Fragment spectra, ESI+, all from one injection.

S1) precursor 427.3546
>33%: [165.0903 [C10H13O2+]]
8-33%: [137.0895 143.0904 163.0753 [C10H11O2+] 166.0930 224.0648 339.1992 351.3118]
<8%: [215.0876 243.1399]
Annotation: C29H47O2+; most likely C29H46O2 as [M+H]+. No structure assigned. This scan alone may not settle the call. Observed at 632 s.
Chance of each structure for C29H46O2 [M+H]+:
- 8% Cc1c(C)c2c(c(C)c1O)CCC(C)(CCCC(C)CC=CC(C)C=CCC(C)C)O2
- 5% CC(C)=CCCC(C)=CCCC(C)CCCC1(C)CCc2c(C)c(O)c(C)c(C)c2O1
- 87% not listed

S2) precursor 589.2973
>33%: [180.1003 [C10H14NO2+] 299.1364]
8-33%: [300.1396 301.1512 303.1671 464.2137 [C26H30N3O5+]]
<8%: [133.0835 181.1042 304.1688 465.2179]
Annotation: [M+H]+ of C33H40N4O6; a weak lead is C=CC1=C(C)C(Cc2[nH]c(Cc3[nH]c(C=C4NC(=O)C(C)=C4CC)c(C)c3CCC(=O)O)c(CCC(=O)O)c2C)NC1=O or something close to it. Likely class: Tetrapyrroles and derivatives. Observed at 602 s.

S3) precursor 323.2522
>33%: [93.0680 95.0852 [C7H11+] 109.0996 133.1004 [C10H13+] 135.1137 149.1331 [C11H17+] 163.1447 167.1408 [C9H20NaO+] 306.2729 307.2570]
Annotation: Tentative composition C18H36NaO3+. This scan alone may not settle the call. Observed at 618 s.
Chance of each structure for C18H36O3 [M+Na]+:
- 15% 18-hydroxyoctadecanoic acid, O=C(O)CCCCCCCCCCCCCCCCCO
- 7% 10(S)-Hydroxyoctadecanoic acid, CCCCCCCCC(O)CCCCCCCCC(=O)O
- 3% 9-hydroxy-octadecanoate, CCCCCCCCCC(O)CCCCCCCC(=O)O
- 75% not listed

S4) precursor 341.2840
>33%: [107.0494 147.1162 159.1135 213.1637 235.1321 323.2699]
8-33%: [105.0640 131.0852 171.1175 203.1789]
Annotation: Tentative composition C24H37O+. Much of the strong signal is not assigned to this ion. Observed at 581 s.

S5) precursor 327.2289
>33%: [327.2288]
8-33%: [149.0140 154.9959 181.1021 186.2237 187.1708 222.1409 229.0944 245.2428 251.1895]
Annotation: Tentative composition C20H32NaO2+. This scan alone may not settle the call. Observed at 628 s.

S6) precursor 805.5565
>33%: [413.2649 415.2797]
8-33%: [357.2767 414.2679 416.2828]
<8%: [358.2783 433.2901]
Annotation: C48H78NaO8+; most likely C48H78O8 as [M+Na]+. No structure assigned. This ion alone may not settle the call. Observed at 505 s.

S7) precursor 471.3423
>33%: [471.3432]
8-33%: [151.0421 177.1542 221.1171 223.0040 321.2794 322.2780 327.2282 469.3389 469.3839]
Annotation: Tentative composition C30H47O4+. This scan alone may not settle the call. Observed at 648 s.

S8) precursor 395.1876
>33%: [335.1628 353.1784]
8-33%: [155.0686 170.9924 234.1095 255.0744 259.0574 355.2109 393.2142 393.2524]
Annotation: Mass differences fit C2H2O to 353.1784. Observed at 575 s.

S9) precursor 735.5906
>33%: [359.2914 [C24H39O2+]]
8-33%: [149.1333 [C11H17+] 163.1486 [C12H19+] 177.1625 [C13H21+] 195.1365 [C12H19O2+] 209.1520 [C13H21O2+] 323.2708 [C24H35+] 341.2831 [C24H37O+] 342.2806 360.2953]
Annotation: [M+H]+ of C48H78O5; a weak lead is CC(CCC(=O)OC1CCC2(C)C(CCC3C2CCC2(C)C(C(C)CCC(=O)O)CCC32)C1)C1CCC2C3CCC4CC(O)CCC4(C)C3CCC12C or something close to it. Observed at 597 s.
Chance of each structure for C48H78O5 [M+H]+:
- 24% CC(CCC(=O)OC1CCC2(C)C(CCC3C2CCC2(C)C(C(C)CCC(=O)O)CCC32)C1)C1CCC2C3CCC4CC(O)CCC4(C)C3CCC12C
- 4% CC(CCC(=O)OC(=O)CCC(C)C1CCC2C3CCC4CC(O)CCC4(C)C3CCC12C)C1CCC2C3CCC4CC(O)CCC4(C)C3CCC12C
- 72% not listed

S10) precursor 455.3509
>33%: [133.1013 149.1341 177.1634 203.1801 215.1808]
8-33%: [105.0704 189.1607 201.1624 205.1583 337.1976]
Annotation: Ion formula C30H47O3+; adduct and structure open. Much of the strong signal is not assigned to this ion. Observed at 571 s.

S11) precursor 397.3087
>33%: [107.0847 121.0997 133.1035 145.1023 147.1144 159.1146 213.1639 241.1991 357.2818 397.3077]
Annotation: Ion formula C27H41O2+; adduct and structure open. Observed at 511 s.

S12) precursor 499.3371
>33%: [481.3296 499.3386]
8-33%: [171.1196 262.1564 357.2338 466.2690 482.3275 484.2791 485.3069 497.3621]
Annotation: Tentative composition C29H48NaO5+. This scan alone may not settle the call. Observed at 616 s.

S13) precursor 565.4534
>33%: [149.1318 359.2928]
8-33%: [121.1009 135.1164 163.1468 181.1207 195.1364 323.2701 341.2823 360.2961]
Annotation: Low-mass fragments fit 149.1318 C11H17+, 135.1164 C10H15+, 121.1009 C9H13+. Formula candidates: C33H61N2O5+, score 0.14. Observed at 595 s.

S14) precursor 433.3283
>33%: [147.1162 [C11H15+] 173.1326 [C13H17+] 255.2089 [C19H27+] 271.2035 [C19H27O+] 273.2203 [C19H29O+]]
8-33%: [159.1165 [C12H15+] 161.1321 [C12H17+] 253.1956 272.2101 274.2238]
Annotation: C27H45O4+; most likely C27H44O4 as [M+H]+. No structure assigned. Observed at 588 s.

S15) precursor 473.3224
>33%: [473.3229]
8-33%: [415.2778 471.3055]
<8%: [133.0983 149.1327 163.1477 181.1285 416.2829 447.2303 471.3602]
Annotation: Tentative composition C29H45O5+. This scan alone may not settle the call. Observed at 511 s.

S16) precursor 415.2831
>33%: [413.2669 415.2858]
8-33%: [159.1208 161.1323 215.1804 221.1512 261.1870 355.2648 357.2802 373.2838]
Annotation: Formula candidates: C26H39O4+, score 0.65. Under C26H39O4+: peaks explained: 357.2802 C24H37O2+, 355.2648 C24H35O2+, 221.1512 C14H21O2+, 215.1804 C16H23+, 161.1323 C12H17+. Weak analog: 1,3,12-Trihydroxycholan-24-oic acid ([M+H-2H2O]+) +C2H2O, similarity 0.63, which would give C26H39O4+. Observed at 504 s.

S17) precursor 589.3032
>33%: [180.1006 [C10H14NO2+] 299.1368 [C17H19N2O3+]]
8-33%: [102.0679 133.0859 177.1097 188.0969 301.1482 [C12H21N4O5+] 303.1706 343.1618 464.2154 [C26H30N3O5+]]
Annotation: Tentative composition C33H41N4O6+. This scan alone may not settle the call. Observed at 570 s.
Chance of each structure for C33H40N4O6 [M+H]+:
- 25% CCC1=C(C)C(=Cc2[nH]c(Cc3[nH]c(C=C4NC(=O)C(C)=C4CC)c(C)c3CCC(=O)O)c(CCC(=O)O)c2C)NC1=O
- 3% CCC1=C(C)C(Cc2[nH]c(Cc3[nH]c(CC4=NC(=O)C(C)=C4CC)c(C)c3CCC(=O)O)c(CCC(=O)O)c2C)=NC1=O
- 3% CCC1=C(C)C(=O)NC1=Cc1[nH]c(Cc2[nH]c(CC3=NC(=O)C(C)=C3CC)c(CCC(=O)O)c2C)c(C)c1CCC(=O)O
- 69% not listed

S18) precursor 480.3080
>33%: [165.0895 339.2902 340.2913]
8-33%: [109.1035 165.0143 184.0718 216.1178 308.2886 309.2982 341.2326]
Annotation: Tentative composition C23H47NO7P+. Observed at 559 s.

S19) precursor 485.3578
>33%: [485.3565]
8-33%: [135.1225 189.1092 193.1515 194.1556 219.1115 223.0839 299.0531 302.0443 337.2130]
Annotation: Tentative composition C31H49O4+. This scan alone may not settle the call. Observed at 631 s.

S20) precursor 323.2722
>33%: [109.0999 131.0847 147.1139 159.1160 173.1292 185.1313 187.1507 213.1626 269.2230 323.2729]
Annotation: Ion formula C24H35+; adduct and structure open. This ion alone may not settle the call. Observed at 593 s.

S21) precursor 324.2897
>33%: [95.0849 [C7H11+] 105.0701 [C8H9+] 109.1009 [C8H13+] 306.2788 [C20H36NO+] 307.2709]
8-33%: [107.0849 [C8H11+] 119.0850 [C9H11+] 121.1025 147.1163 [C11H15+] 161.1321 [C12H17+]]
Annotation: A weak lead: NAE 18:2, C20H37NO2, [M+H]+. Observed at 613 s.

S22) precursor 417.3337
>33%: [137.0577 [C8H9O2+]]
8-33%: [138.0637 163.0722 165.0888 175.0761 [C11H11O2+] 177.0887 [C11H13O2+] 191.1058 [C12H15O2+] 207.1058 339.2181 355.1936]
Annotation: Tentative composition C27H45O3+. Observed at 621 s.

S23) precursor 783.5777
>33%: [337.2505 [C24H33O+] 355.2631 [C24H35O2+] 356.2657 357.2788 [C24H37O2+] 373.2726 [C24H37O3+] 393.2592]
8-33%: [211.1485 [C16H19+] 339.2652 [C24H35O+] 374.2769 394.2664]
Annotation: Tentative composition C48H79O8+. Observed at 514 s.
Chance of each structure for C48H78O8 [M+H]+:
- 33% CC(CCC(=O)O)C1CCC2C3C(O)CC4CC(OC(=O)CCC(C)C5CCC6C7C(O)CC8CC(O)CCC8(C)C7CC(O)C56C)CCC4(C)C3CCC12C
- 10% CC(CCC(=O)OC1CCC2(C)C(C1)CC(O)C1C2CC(O)C2(C)C(C(C)CCC(=O)O)CCC12)C1CCC2C3CCC4CC(O)CCC4(C)C3CC(O)C12C
- 9% CC(CCC(=O)OC1CCC2(C)C(C1)CC(O)C1C2CC(O)C2(C)C(C(C)CCC(=O)O)CCC12)C1CCC2C3C(O)CC4CC(O)CCC4(C)C3CCC12C
- 48% not listed

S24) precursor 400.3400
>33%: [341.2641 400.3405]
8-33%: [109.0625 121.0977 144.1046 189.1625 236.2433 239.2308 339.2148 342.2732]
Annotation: Tentative composition C23H46NO4+. Much of the strong signal is not assigned to this ion. Observed at 575 s.

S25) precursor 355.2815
>33%: [93.0685 [C7H9+] 95.0863 [C7H11+] 107.0871 109.1001 [C8H13+] 121.1021 [C9H13+] 123.1159 [C9H15+] 135.1187 147.1146 245.2243 [C18H29+] 263.2315]
Annotation: Tentative composition C21H39O4+. Observed at 661 s.

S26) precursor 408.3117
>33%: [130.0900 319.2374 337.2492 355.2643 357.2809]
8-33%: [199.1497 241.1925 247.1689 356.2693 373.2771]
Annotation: Tentative composition C24H42NO4+. Observed at 514 s.

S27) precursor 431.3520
>33%: [151.0745 [C9H11O2+]]
8-33%: [149.1282 152.0771 165.0936 191.1047 [C12H15O2+] 205.1204 [C13H17O2+] 217.1281 353.1706 431.3537 [C28H47O3+ (precursor)]]
<8%: [159.1277]
Annotation: Tentative composition C28H47O3+. Observed at 647 s.

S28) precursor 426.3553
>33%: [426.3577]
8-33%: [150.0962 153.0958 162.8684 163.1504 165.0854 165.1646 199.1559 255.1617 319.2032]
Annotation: Tentative composition C25H48NO4+. This scan alone may not settle the call. Observed at 587 s.

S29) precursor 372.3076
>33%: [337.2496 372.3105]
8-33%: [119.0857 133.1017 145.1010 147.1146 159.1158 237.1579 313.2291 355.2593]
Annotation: Ion formula C21H42NO4+; adduct and structure open. This scan alone may not settle the call. Much of the strong signal is not assigned to this ion. Observed at 517 s.

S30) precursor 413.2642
>33%: [413.2642 [C24H38NaO4+ (precursor)]]
8-33%: [121.1026 133.0992 145.1019 [C11H13+] 147.1160 [C11H15+] 213.1605 355.2599 357.2773 358.2777 397.3065]
Annotation: C24H38NaO4+; most likely C24H38O4 as [M+Na]+. No structure assigned. Likely class: Steroids and steroid derivatives. Observed at 506 s.
Chance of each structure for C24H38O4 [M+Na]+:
- 29% Apocholic acid, CC(CCC(=O)O)C1CCC2=C3CCC4CC(O)CCC4(C)C3CC(O)C21C
- 5% 7alpha,12alpha-Dihydroxy-5beta-chol-2-en-24-oic Acid, CC(CCC(=O)O)C1CCC2C3C(O)CC4CC=CCC4(C)C3CC(O)C12C
- 66% not listed

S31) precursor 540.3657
>33%: [120.0803 [C8H10N+] 166.0852 [C9H12NO2+] 339.2668 [C24H35O+] 504.3460 [C33H46NO3+]]
8-33%: [167.0886 185.1355 199.1458 [C15H19+] 229.1577 [C16H21O+] 321.2554 [C24H33+] 505.3525]
Annotation: [M+H]+ of C33H49NO5; best candidate, uncertain: Phe-DCA, CC(CCC(=O)NC(Cc1ccccc1)C(=O)O)C1CCC2C3CCC4CC(O)CCC4(C)C3CC(O)C12C. Likely class: Steroids and steroid derivatives. Observed at 531 s.
Chance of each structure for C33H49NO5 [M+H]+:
- 64% Phe-DCA, CC(CCC(=O)NC(Cc1ccccc1)C(=O)O)C1CCC2C3CCC4CC(O)CCC4(C)C3CC(O)C12C
- 4% Phenylalanine conjugated chenodeoxycholic acid, CC(CCC(=O)NC(Cc1ccccc1)C(=O)O)C1CCC2C3C(O)CC4CC(O)CCC4(C)C3CCC12C
- 32% not listed

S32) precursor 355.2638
>33%: [119.0859 [C9H11+] 133.1022 135.1164 [C10H15+] 147.1172 [C11H15+] 149.1339 159.1160 [C12H15+] 175.1492 201.1630 [C15H21+] 337.2517 [C24H33O+] 355.2621 [C24H35O2+ (precursor)]]
Annotation: Tentative composition C24H35O2+. May be an in-source fragment. Observed at 514 s.

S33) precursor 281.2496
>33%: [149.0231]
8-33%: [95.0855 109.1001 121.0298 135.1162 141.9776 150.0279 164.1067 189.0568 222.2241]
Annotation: Tentative composition C18H33O2+. This scan alone may not settle the call. Much of the strong signal is not assigned to this ion. Observed at 647 s.

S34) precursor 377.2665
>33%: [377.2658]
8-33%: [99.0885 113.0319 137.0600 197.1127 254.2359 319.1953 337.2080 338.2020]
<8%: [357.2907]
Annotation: Tentative composition C21H38NaO4+. This ion alone may not settle the call. Observed at 659 s.

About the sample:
The study covers: Homo sapiens, Rattus norvegicus
Instrument: maXis
Preparation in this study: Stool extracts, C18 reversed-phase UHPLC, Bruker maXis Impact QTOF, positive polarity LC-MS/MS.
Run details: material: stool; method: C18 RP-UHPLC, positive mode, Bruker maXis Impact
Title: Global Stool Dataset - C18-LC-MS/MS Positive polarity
